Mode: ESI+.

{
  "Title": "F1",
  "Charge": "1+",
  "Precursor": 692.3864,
  "data": [[81.034,11,"C5H5O+"],[83.086,9,"C6H11+"],[95.050,6,"C6H7O+"],[111.081,8,"C7H11O+"],[133.102,4],[147.116,4],[157.101,6,"C12H13+"],[175.112,10,"C12H15O+"],[193.123,59,"C12H17O2+"],[211.133,100,"C12H19O3+"],[267.159,35,"C15H23O4+"],[285.138,5],[285.170,89,"C15H25O5+"],[426.321,7],[444.332,14,"C24H46NO6+"],[459.276,13],[477.286,22],[495.294,49]]
}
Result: Likely the lipid MGDG 24:4;O4 (C33H54O14, [M+NH4]+). Confidence 0.80. Retention time: 353 s.

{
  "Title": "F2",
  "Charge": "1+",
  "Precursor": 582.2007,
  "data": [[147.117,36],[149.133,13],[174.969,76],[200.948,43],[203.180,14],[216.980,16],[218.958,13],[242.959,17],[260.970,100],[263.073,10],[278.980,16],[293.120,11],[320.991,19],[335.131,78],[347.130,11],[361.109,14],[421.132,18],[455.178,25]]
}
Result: Low-mass fragments fit 149.133 C11H17+, 147.117 C11H15+. Formula: undetermined. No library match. Retention time: 356 s.

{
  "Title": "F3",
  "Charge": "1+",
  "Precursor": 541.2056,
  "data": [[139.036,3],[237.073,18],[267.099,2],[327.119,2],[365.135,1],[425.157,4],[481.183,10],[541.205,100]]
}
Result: Tentative composition C24H38KO11+. Another ion of the same compound would help confirm this. Retention time: 358 s.

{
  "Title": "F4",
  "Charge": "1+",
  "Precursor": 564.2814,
  "data": [[81.034,6,"C5H5O+"],[99.045,20,"C5H7O2+"],[117.055,9,"C5H9O3+"],[157.101,8,"C12H13+"],[171.117,6,"C13H15+"],[177.089,10],[179.071,6,"C10H11O3+"],[181.102,12,"C14H13+"],[197.081,7,"C10H13O4+"],[199.112,13,"C14H15O+"],[207.099,11],[223.130,5],[227.107,24,"C15H15O2+"],[245.117,18,"C15H17O3+"],[253.141,7],[305.138,100,"C17H21O5+"],[333.664,6],[333.702,5]]
}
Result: Tentative composition C29H42NO10+. Confidence 0.51. Retention time: 358 s.

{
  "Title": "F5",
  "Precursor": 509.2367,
  "data": [[81.034,25,"C5H5O+"],[83.086,12,"C6H11+"],[95.050,10,"C6H7O+"],[111.081,15,"C7H11O+"],[133.101,30,"C10H13+"],[151.112,17,"C10H15O+"],[161.096,19,"C11H13O+"],[175.112,17,"C12H15O+"],[179.107,17,"C11H15O2+"],[189.091,12,"C12H13O2+"],[193.122,78,"C12H17O2+"],[211.133,100,"C12H19O3+"],[225.113,18,"C12H17O4+"],[267.159,14],[289.053,11],[299.149,10,"C15H23O6+"],[465.246,10],[491.225,13]]
}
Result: Tentative composition C26H37O10+. This scan alone may not settle the call. Confidence 0.68. Retention time: 358 s.

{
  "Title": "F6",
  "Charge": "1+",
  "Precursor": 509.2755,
  "data": [[81.034,38,"C5H5O+"],[83.086,26,"C6H11+"],[91.055,17,"C7H7+"],[95.050,15,"C6H7O+"],[111.081,17,"C7H11O+"],[133.101,51,"C10H13+"],[151.112,21,"C10H15O+"],[161.096,32,"C11H13O+"],[175.112,25,"C12H15O+"],[179.107,22,"C11H15O2+"],[189.091,18,"C12H13O2+"],[193.122,95,"C12H17O2+"],[211.133,100,"C12H19O3+"],[225.112,26,"C12H17O4+"],[267.160,14,"C15H23O4+"],[289.054,28],[465.245,19],[509.277,79,"precursor"]]
}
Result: Tentative composition C27H41O9+. Confidence 0.79. Retention time: 359 s.

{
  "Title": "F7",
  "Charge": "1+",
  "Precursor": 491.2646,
  "data": [[97.102,17,"C7H13+"],[125.096,43,"C8H13O+"],[171.101,10,"C9H15O3+"],[189.112,73,"C9H17O4+"],[193.123,9,"C12H17O2+"],[219.138,73,"C14H19O2+"],[225.112,9,"C12H17O4+"],[227.128,24,"C12H19O4+"],[263.127,18],[333.689,13],[371.222,19,"C23H31O4+"],[381.207,10,"C24H29O4+"],[389.233,12,"C23H33O5+"],[399.217,10,"C24H31O5+ (loss of C3H8O3)"],[445.258,17,"C26H37O6+ (loss of CH2O2)"],[463.268,17],[473.256,18,"C27H37O7+ (loss of H2O)"],[491.264,100,"precursor"]]
}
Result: Tentative composition C27H39O8+. Confidence 0.77. Retention time: 359 s.

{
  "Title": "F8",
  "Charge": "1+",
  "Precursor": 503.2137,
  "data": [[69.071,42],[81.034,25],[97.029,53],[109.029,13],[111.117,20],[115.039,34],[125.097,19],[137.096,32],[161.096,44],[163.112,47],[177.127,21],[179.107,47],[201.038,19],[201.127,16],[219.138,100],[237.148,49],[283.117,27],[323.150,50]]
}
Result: Low-mass fragments fit 163.112 C11H15O+, 137.096 C9H13O+, 125.097 C8H13O+, 115.039 C5H7O3+, 111.117 C8H15+, 109.029 C6H5O2+, 97.029 C5H5O2+, 81.034 C5H5O+, 69.071 C5H9+. Tentative formulas, best first: C24H31N4O8+, score 0.13. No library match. Retention time: 362 s.

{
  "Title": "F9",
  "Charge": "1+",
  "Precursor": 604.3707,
  "data": [[86.061,9,"C4H8NO+"],[116.108,5,"C6H14NO+"],[214.180,29,"C12H24NO2+"],[308.221,3],[326.233,8,"C18H32NO4+"],[333.698,4],[333.740,7],[344.243,100,"C18H34NO5+"],[424.303,3],[442.316,26,"C24H44NO6+"],[506.295,12]]
}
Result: Tentative composition C30H54NO11+. Another ion of the same compound would help confirm this. Confidence 0.62. Retention time: 363 s.

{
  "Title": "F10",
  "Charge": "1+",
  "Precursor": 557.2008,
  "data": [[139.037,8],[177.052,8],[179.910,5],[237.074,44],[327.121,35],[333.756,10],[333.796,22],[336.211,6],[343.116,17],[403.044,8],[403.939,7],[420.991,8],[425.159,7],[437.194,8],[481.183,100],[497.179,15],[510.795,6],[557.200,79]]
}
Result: Tentative formulas, best first: C27H34NaO11+, score 0.10. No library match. Retention time: 383 s.

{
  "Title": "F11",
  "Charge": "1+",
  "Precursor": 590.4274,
  "data": [[57.071,10,"C4H9+"],[71.086,28,"C5H11+"],[85.102,24,"C6H13+"],[87.045,15,"C4H7O2+"],[89.060,100],[121.065,14,"C8H9O+"],[133.086,90],[165.091,19,"C10H13O2+"],[177.112,31],[209.117,11,"C12H17O3+"],[221.138,9],[247.206,24,"C17H27O+"],[291.232,60,"C19H31O2+"],[333.850,20],[335.258,7],[447.259,16,"C22H39O9+"],[573.401,20,"C31H57O9+ (loss of NH3)"],[590.430,10,"precursor"]]
}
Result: Tentatively CCCCCCCCCc1ccc(OCCOCCOCCOCCOCCOCCOCCOCCO)cc1 or a related isomer (C31H56O9, [M+NH4]+). Confidence 0.52. Retention time: 411 s.
Structure candidates for C31H56O9 [M+NH4]+, most likely first: CCCCCCCCCc1ccc(OCCOCCOCCOCCOCCOCCOCCOCCO)cc1: 0.42; CCCCCCC(C)(C)c1ccc(OCCOCCOCCOCCOCCOCCOCCOCCO)cc1: 0.07; CCC(C)CCC(CC)c1ccc(OCCOCCOCCOCCOCCOCCOCCOCCO)cc1: 0.03; not listed: 0.48

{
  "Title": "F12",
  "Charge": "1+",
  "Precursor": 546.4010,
  "data": [[57.071,12,"C4H9+"],[71.086,36,"C5H11+"],[85.102,25,"C6H13+"],[87.045,9,"C4H7O2+"],[89.060,100],[121.065,17,"C8H9O+"],[133.086,94],[165.091,35,"C10H13O2+"],[177.112,33],[209.118,19,"C12H17O3+"],[247.205,31,"C17H27O+"],[291.231,45],[315.182,6,"C16H27O6+"],[333.811,14],[335.260,10],[403.233,28,"C20H35O8+"],[529.371,31],[546.399,7,"precursor"]]
}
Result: Tentatively CCCCCCCCCc1ccc(OCCOCCOCCOCCOCCOCCOCCO)cc1 or a related isomer (C29H52O8, [M+NH4]+). Class: Benzene and substituted derivatives. Confidence 0.52. Retention time: 431 s.
Structure candidates for C29H52O8 [M+NH4]+, most likely first: CCCCCCCCCc1ccc(OCCOCCOCCOCCOCCOCCOCCO)cc1: 0.21; CCCCCCC(C)(C)c1ccc(OCCOCCOCCOCCOCCOCCOCCO)cc1: 0.18; not listed: 0.61

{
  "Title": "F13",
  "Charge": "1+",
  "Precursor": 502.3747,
  "data": [[57.071,16,"C4H9+"],[71.086,34,"C5H11+"],[85.102,27,"C6H13+"],[87.045,8,"C4H7O2+"],[89.060,100],[121.065,28,"C8H9O+"],[133.086,90],[147.080,7,"C10H11O+"],[165.091,46,"C10H13O2+"],[177.113,30],[209.118,17,"C12H17O3+"],[247.206,23,"C17H27O+"],[271.154,12,"C14H23O5+"],[291.232,43],[315.181,6,"C16H27O6+"],[333.789,8],[359.206,69,"C18H31O7+"],[485.348,35,"C27H49O7+ (loss of NH3)"]]
}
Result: Tentatively CCCCCCCCCc1ccc(OCCOCCOCCOCCOCCOCCO)cc1 or a related isomer (C27H48O7, [M+NH4]+). Class: Benzene and substituted derivatives. Confidence 0.51. Retention time: 438 s.
Structure candidates for C27H48O7 [M+NH4]+, most likely first: CCCCCCC(C)(C)c1ccc(OCCOCCOCCOCCOCCOCCO)cc1: 0.21; CCCCCCCCCc1ccc(OCCOCCOCCOCCOCCOCCO)cc1: 0.14; not listed: 0.65

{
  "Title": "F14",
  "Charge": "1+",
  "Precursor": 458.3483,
  "data": [[57.071,12,"C4H9+"],[71.086,28,"C5H11+"],[85.102,18,"C6H13+"],[89.060,61],[121.065,34,"C8H9O+"],[133.086,64],[147.080,7,"C10H11O+"],[165.091,49,"C10H13O2+"],[177.112,16],[193.120,4],[209.117,21,"C12H17O3+"],[227.128,9,"C12H19O4+"],[247.206,18,"C17H27O+"],[271.153,5],[291.232,22],[315.181,100,"C16H27O6+"],[333.770,7],[441.322,31,"C25H45O6+ (loss of NH3)"]]
}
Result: Tentatively CCCCCCCCCc1ccc(OCCOCCOCCOCCOCCO)cc1 or a related isomer (C25H44O6, [M+NH4]+). Class: Benzene and substituted derivatives. Confidence 0.51. Retention time: 439 s.
Structure candidates for C25H44O6 [M+NH4]+, most likely first: CCCCCCC(C)(C)c1ccc(OCCOCCOCCOCCOCCO)cc1: 0.28; CCCCCCCCCc1ccc(OCCOCCOCCOCCOCCO)cc1: 0.14; not listed: 0.58

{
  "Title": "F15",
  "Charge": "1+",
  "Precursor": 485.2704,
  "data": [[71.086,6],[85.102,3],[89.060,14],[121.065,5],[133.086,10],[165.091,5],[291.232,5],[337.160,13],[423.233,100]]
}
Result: Low-mass fragments fit 133.086 C6H13O3+, 89.060 C4H9O2+, 71.086 C5H11+. Tentative formulas, best first: C32H37O4+, score 0.18. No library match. Retention time: 439 s.

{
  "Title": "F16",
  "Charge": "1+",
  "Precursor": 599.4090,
  "data": [[119.086,4],[121.102,7,"C9H13+"],[157.101,5,"C12H13+"],[163.112,6,"C11H15O+"],[165.091,31,"C10H13O2+"],[181.122,6,"C11H17O2+"],[183.117,6,"C14H15+"],[185.133,4,"C14H17+"],[203.143,13,"C14H19O+"],[221.154,100,"C14H21O2+"],[247.169,17,"C16H23O2+"],[287.201,10,"C19H27O2+"],[299.201,5,"C20H27O2+"],[365.247,5],[391.263,7,"C27H35O2+"],[427.285,7,"C27H39O4+"],[507.348,6,"C33H47O4+ (loss of C7H8)"],[599.410,40,"precursor"]]
}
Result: Tentative composition C40H55O4+. Class: Prenol lipids. Confidence 0.76. Retention time: 444 s.

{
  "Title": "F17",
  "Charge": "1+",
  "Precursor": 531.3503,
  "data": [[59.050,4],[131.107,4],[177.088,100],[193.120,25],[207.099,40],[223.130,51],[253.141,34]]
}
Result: Formula: undetermined. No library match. Retention time: 449 s.

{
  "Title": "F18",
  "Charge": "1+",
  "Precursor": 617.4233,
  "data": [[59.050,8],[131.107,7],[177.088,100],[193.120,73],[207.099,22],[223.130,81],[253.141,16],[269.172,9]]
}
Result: Low-mass fragments fit 131.107 C7H15O2+. Formula: undetermined. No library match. Retention time: 450 s.

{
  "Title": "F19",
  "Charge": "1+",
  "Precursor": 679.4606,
  "data": [[59.050,3],[131.107,4],[177.088,91],[193.120,32],[207.099,51],[223.130,100],[253.141,73],[269.172,11],[283.151,7],[299.183,16,"C14H28NaO5+"],[339.215,4],[369.224,5]]
}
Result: Likely PPG (11), CC(O)COC(C)COC(C)COC(C)COC(C)COC(C)COC(C)COC(C)COC(C)COC(C)COC(C)CO (C33H68O12, [M+Na]+). Class: Organooxygen compounds. Another ion of the same compound would help confirm this. Confidence 0.76. Retention time: 456 s.

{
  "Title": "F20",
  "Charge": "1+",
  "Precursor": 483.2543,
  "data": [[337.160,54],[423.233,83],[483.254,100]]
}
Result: Neutral losses: C2H4O2 to 423.233. Tentative formulas, best first: C32H35O4+, score 0.42. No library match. Retention time: 458 s.

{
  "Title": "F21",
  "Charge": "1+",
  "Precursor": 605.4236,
  "data": [[177.088,100],[193.120,26],[207.099,57],[223.130,61],[253.141,48],[269.172,5,"C13H26NaO4+"],[283.151,5],[295.188,15],[299.183,5,"C14H28NaO5+"],[325.198,9],[371.240,13]]
}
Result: Tentatively Polidocanol, CCCCCCCCCCCCOCCOCCOCCOCCOCCOCCOCCOCCOCCO or a related isomer (C30H62O10, [M+Na]+). Another ion of the same compound would help confirm this. Confidence 0.63. Retention time: 462 s.

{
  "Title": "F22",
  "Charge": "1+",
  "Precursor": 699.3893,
  "data": [[57.034,4],[105.070,4,"C8H9+"],[107.050,10,"C7H7O+"],[133.065,56,"C9H9O+"],[135.081,100,"C9H11O+"],[147.081,7,"C10H11O+"],[151.075,4,"C9H11O2+"],[173.096,23,"C12H13O+"],[175.112,4],[191.107,8,"C12H15O2+"],[209.117,6,"C12H17O3+"],[285.148,4,"C18H21O3+"],[325.180,45,"C21H25O3+"],[327.196,4,"C21H27O3+"],[457.237,12,"C30H33O4+"]]
}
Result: Tentatively CCCCOCC(O)COc1ccc(C(C)(C)c2ccc(OCC(O)COc3ccc(C(C)(C)c4ccc(OCC5CO5)cc4)cc3)cc2)cc1 or a related isomer (C43H54O8, [M+H]+). Class: Benzene and substituted derivatives. Confidence 0.52. Retention time: 463 s.
Structure candidates for C43H54O8 [M+H]+, most likely first: CCCCOCC(O)COc1ccc(C(C)(C)c2ccc(OCC(O)COc3ccc(C(C)(C)c4ccc(OCC5CO5)cc4)cc3)cc2)cc1: 0.40; CC(C)COCC(O)COc1ccc(C(C)(C)c2ccc(OCC(O)COc3ccc(C(C)(C)c4ccc(OCC5CO5)cc4)cc3)cc2)cc1: 0.12; not listed: 0.48

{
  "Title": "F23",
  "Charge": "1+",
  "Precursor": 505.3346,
  "data": [[163.073,41],[177.088,100],[193.120,7,"C8H13N6+"],[195.099,21],[207.099,87,"C8H11N6O+"],[209.114,7],[223.129,11,"C8H19N2O5+"],[225.111,15,"C8H13N6O2+"],[239.125,16],[253.141,46],[269.135,12,"C9H21N2O7+"],[271.152,6,"C10H19N6O3+"],[281.172,8,"C11H25N2O6+"],[283.152,9],[295.188,20,"C12H27N2O6+"],[315.178,12,"C12H23N6O4+"],[325.198,16,"C13H29N2O7+"],[357.224,8]]
}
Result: Tentative composition C22H45N6O7+. Confidence 0.56. Retention time: 464 s.

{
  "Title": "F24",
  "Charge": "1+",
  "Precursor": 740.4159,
  "data": [[56.050,11,"C3H6N+"],[98.061,7,"C5H8NO+"],[131.107,5,"C7H15O2+"],[133.065,3],[135.081,91,"C9H11O+"],[147.081,4,"C10H11O+"],[161.096,7,"C11H13O+"],[173.096,19,"C12H13O+"],[175.111,4,"C12H15O+"],[191.107,7,"C12H15O2+"],[232.133,20,"C14H18NO2+"],[265.180,34,"C16H25O3+"],[325.180,26,"C21H25O3+"],[419.222,8,"C27H31O4+"],[457.237,3],[516.275,19,"C32H38NO5+"],[599.501,4],[740.416,100,"precursor"]]
}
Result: Tentative composition C45H58NO8+. Confidence 0.59. Retention time: 464 s.

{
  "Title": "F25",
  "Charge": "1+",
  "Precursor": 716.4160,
  "data": [[75.045,3],[107.050,3],[131.107,5,"C7H15O2+"],[133.065,10,"C9H9O+"],[135.081,100,"C9H11O+"],[147.081,4,"C10H11O+"],[173.096,16,"C12H13O+"],[175.112,4],[191.107,32,"C12H15O2+"],[209.117,4],[265.180,19,"C16H25O3+"],[325.180,30,"C21H25O3+"],[327.196,6,"C21H27O3+"],[419.222,10,"C27H31O4+"],[457.238,6,"C30H33O4+"],[475.248,11,"C30H35O5+"],[549.322,6,"C34H45O6+"],[575.503,13]]
}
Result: Tentatively CCCCOCC(O)COc1ccc(C(C)(C)c2ccc(OCC(O)COc3ccc(C(C)(C)c4ccc(OCC5CO5)cc4)cc3)cc2)cc1 or a related isomer (C43H54O8, [M+NH4]+). Class: Benzene and substituted derivatives. Confidence 0.51. Retention time: 464 s.
Structure candidates for C43H54O8 [M+NH4]+, most likely first: CCCCOCC(O)COc1ccc(C(C)(C)c2ccc(OCC(O)COc3ccc(C(C)(C)c4ccc(OCC5CO5)cc4)cc3)cc2)cc1: 0.37; CC(C)COCC(O)COc1ccc(C(C)(C)c2ccc(OCC(O)COc3ccc(C(C)(C)c4ccc(OCC5CO5)cc4)cc3)cc2)cc1: 0.15; not listed: 0.48

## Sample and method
Source: Liatris spicata
Instrument: Orbitrap Fusion
Study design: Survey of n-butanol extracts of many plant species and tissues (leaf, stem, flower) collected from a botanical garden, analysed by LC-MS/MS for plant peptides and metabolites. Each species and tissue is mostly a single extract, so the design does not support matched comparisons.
Material: leaf
Setting: botanical garden, adult live plants
Study: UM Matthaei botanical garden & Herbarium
Tags: Plant peptides
Accession: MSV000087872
